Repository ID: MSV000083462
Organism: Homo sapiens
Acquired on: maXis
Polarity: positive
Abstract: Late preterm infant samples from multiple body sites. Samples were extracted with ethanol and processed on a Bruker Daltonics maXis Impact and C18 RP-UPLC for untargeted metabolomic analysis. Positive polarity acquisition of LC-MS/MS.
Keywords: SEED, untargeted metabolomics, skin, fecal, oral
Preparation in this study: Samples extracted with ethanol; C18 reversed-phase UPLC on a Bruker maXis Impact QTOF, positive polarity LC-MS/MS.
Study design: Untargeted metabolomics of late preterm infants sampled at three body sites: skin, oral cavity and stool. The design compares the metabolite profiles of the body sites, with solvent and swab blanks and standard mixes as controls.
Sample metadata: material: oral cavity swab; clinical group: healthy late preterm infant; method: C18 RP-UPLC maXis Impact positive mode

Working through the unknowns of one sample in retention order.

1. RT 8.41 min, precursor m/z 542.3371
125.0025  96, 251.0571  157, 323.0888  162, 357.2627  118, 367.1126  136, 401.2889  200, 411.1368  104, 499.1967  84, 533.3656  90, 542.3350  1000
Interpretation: Unassigned.

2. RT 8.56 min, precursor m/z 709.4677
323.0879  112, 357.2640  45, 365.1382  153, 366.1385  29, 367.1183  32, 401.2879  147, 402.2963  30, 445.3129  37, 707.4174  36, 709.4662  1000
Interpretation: Tentative formulas, best first: C43H65O8+ (83% of fragment height).

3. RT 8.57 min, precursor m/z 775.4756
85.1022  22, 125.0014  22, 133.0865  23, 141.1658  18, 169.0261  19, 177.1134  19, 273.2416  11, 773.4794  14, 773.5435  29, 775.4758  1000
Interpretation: Fragments with one fitting formula: 141.1658 C10H21+, 85.1022 C6H13+.

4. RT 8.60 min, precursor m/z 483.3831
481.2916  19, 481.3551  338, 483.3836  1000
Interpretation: The ion is C30H52NaO3+. This scan alone may not settle the call.

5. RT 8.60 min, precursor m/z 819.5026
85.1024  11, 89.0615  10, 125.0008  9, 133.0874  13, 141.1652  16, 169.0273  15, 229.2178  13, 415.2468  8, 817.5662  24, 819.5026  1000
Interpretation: Fragments with one fitting formula: 141.1652 C10H21+, 89.0615 C4H9O2+, 85.1024 C6H13+. Possible markers: 89.0615 (polyethylene glycol unit).

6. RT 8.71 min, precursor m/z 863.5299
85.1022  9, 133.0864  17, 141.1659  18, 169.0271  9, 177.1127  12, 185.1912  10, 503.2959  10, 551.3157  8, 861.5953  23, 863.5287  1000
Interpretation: Fragments with one fitting formula: 141.1659 C10H21+, 85.1022 C6H13+.

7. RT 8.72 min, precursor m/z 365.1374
95.0870  109 C7H11+, 109.1018  106 C8H13+, 131.0869  98 C10H11+, 133.1021  147 C10H13+, 145.1020  370 C11H13+, 147.1168  140 C11H15+, 159.1172  324 C12H15+, 161.1329  100, 173.1340  112, 365.1388  1000 C22H21O5+ (precursor)
Interpretation: Tentative composition C22H21O5+.

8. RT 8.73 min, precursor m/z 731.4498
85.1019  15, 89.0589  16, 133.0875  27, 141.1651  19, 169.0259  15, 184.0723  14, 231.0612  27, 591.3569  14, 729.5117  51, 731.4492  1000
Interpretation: Fragments with one fitting formula: 141.1651 C10H21+, 89.0589 C4H9O2+, 85.1019 C6H13+. Possible markers: 89.0589 (polyethylene glycol unit).

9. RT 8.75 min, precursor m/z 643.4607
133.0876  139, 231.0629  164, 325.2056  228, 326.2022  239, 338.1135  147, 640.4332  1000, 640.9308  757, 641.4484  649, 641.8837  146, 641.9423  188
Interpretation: Unknown.

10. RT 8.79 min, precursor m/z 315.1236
105.0343  436 C7H5O+, 149.0609  1000 C9H9O2+, 150.0646  120
Interpretation: Likely Diethylene glycol dibenzoate, O=C(OCCOCCOC(=O)c1ccccc1)c1ccccc1 or a close isomer (C18H18O5, [M+H]+).
Structure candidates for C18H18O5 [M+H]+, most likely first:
  Diethylene glycol dibenzoate, O=C(OCCOCCOC(=O)c1ccccc1)c1ccccc1, p=0.42
  other, p=0.58

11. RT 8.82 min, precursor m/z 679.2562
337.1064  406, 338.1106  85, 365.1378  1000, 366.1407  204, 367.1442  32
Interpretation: Tentative formulas, best first: C28H43N2O17+ (89% of fragment height).

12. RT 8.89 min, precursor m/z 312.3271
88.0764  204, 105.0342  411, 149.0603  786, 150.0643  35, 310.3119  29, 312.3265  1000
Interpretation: The ion is C20H42NO+. This scan alone may not settle the call.

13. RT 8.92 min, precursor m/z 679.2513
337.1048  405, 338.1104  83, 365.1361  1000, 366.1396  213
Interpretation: Tentative formulas, best first: C40H39O10+ (96% of fragment height).

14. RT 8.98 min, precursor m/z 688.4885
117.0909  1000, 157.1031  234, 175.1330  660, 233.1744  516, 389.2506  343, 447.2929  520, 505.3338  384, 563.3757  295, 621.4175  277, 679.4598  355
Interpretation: Tentative formulas, best first: C37H71NO8P+ (75% of fragment height).

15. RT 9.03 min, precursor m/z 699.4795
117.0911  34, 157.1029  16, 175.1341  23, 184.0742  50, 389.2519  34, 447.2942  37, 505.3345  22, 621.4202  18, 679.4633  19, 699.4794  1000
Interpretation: Tentatively the lipid PC 30:4 (C38H68NO8P, [M+H]+). What was isolated is the M+1 isotope of that ion.

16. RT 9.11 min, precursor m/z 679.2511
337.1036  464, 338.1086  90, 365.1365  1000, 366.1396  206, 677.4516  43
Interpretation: Tentative formulas, best first: C40H39O10+ (91% of fragment height).

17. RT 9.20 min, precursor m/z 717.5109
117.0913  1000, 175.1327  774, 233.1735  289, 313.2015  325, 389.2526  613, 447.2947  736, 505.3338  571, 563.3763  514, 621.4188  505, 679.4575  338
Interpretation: Tentative formulas, best first: C46H69O6+ (88% of fragment height).

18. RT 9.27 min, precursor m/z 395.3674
95.0862  280 C7H11+, 105.0700  390 C8H9+, 109.1014  314 C8H13+, 131.0857  341 C10H11+, 133.1015  555 C10H13+, 145.1014  1000 C11H13+, 147.1173  629 C11H15+, 157.1013  302 C12H13+, 159.1168  978 C12H15+, 395.3668  680 C29H47+ (precursor)
Interpretation: C29H47+; most likely C29H50O2 as [M+H-2H2O]+. No structure assigned. Likely class: Steroids and steroid derivatives.

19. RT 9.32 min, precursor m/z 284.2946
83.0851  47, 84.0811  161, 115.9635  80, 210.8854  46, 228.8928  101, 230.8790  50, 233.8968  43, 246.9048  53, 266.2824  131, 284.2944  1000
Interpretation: C18H38NO+; most likely C18H37NO as [M+H]+. No structure assigned.

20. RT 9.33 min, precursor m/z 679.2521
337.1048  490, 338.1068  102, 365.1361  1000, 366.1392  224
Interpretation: Tentative formulas, best first: C40H39O10+ (95% of fragment height).

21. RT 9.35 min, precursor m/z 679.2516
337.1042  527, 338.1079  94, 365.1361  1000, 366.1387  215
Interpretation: Tentative formulas, best first: C40H39O10+ (95% of fragment height).

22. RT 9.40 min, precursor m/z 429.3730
95.0869  76 C7H11+, 109.1017  86 C8H13+, 147.1169  69 C11H15+, 157.1010  82 C12H13+, 159.1171  150 C12H15+, 175.1120  169 C12H15O+, 393.3504  95 C29H45+ (2 H2O lost), 411.3617  240 C29H47O+ (H2O lost), 412.3675  74, 429.3729  1000 C29H49O2+ (precursor)
Interpretation: Tentatively CCC(CCC(C)C1CCC2C3C(=O)C=C4CC(O)CCC4(C)C3CCC12C)C(C)C or a related isomer (C29H48O2, [M+H]+). Likely class: Steroids and steroid derivatives.
Structure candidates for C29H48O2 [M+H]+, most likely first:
  CCC(CCC(C)C1CCC2C3C(=O)C=C4CC(O)CCC4(C)C3CCC12C)C(C)C, p=0.24
  6alpha-hydroxystigmast-4-en-3-one, CCC(CCC(C)C1CCC2C3CC(O)C4=CC(=O)CCC4(C)C3CCC12C)C(C)C, p=0.10
  CCC(CCC(C)C1CCC2C3C(C=O)=C4CC(O)CCC4(C)C3CCC12C)C(C)C, p=0.05
  other, p=0.61

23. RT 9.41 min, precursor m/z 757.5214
117.0905  30 C6H13O2+, 175.1323  26 C9H19O3+, 186.1239  22 C11H17NNa+, 389.2512  44, 447.2945  42, 505.3358  31, 563.3776  48, 621.4177  31, 679.4611  19, 757.5211  1000 C42H75N2NaO6P+ (precursor)
Interpretation: Tentative composition C42H75N2NaO6P+. This ion alone may not settle the call.

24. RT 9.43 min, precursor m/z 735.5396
87.0445  383 C4H7O2+, 99.0809  417 C6H11O+, 101.0964  165 C6H13O+, 108.0869  1000, 115.0749  580 C6H11O2+, 117.0910  930 C6H13O2+, 137.1065  258 C8H13N2+, 157.1239  415 C9H17O2+, 175.1336  806 C9H19O3+, 233.1751  249
Interpretation: Tentative composition C42H76N2O6P+. This scan alone may not settle the call.

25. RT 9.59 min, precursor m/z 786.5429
117.0907  45 C6H13O2+, 175.1327  33 C9H19O3+, 186.1239  30 C11H17NNa+, 389.2509  38, 447.2918  46, 505.3333  46, 563.3749  37, 621.4157  35, 679.4568  27, 786.5414  1000 C44H78NNaO7P+ (precursor)
Interpretation: Likely the lipid PC O-36:6 (C44H78NO7P, [M+Na]+). This ion alone may not settle the call.

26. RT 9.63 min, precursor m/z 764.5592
87.0448  259 C4H7O2+, 99.0798  319 C6H11O+, 108.0858  750, 115.0760  456 C6H11O2+, 117.0909  1000 C6H13O2+, 137.1072  356, 157.1207  400 C9H17O2+, 166.1279  193, 175.1324  776 C9H19O3+, 233.1737  377 C12H25O4+
Interpretation: Tentative composition C44H79NO7P+. This scan alone may not settle the call.

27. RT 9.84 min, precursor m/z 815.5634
117.0913  41 C6H13O2+, 186.1240  32, 389.2505  37, 447.2925  53, 505.3356  53, 563.3758  50, 621.4174  50, 679.4603  42, 737.5046  32 C40H75NaO8P+ (C6H6 lost), 815.5626  1000 C46H81NaO8P+ (precursor)
Interpretation: Tentative composition C46H81NaO8P+. This ion alone may not settle the call.

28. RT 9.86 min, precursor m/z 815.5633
117.0915  42 C6H13O2+, 175.1324  28 C9H19O3+, 389.2506  42, 447.2927  57, 505.3349  49, 563.3753  51, 621.4183  47, 679.4630  44, 737.4992  28, 815.5636  1000 C46H81NaO8P+ (precursor)
Interpretation: Tentative composition C46H81NaO8P+. This ion alone may not settle the call.

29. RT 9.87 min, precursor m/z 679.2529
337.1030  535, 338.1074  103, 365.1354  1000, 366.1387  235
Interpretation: Tentative formulas, best first: C40H39O10+ (93% of fragment height).

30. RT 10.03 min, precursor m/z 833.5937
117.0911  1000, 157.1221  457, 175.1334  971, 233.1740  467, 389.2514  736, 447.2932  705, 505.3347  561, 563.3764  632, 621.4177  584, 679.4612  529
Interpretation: Unassigned.
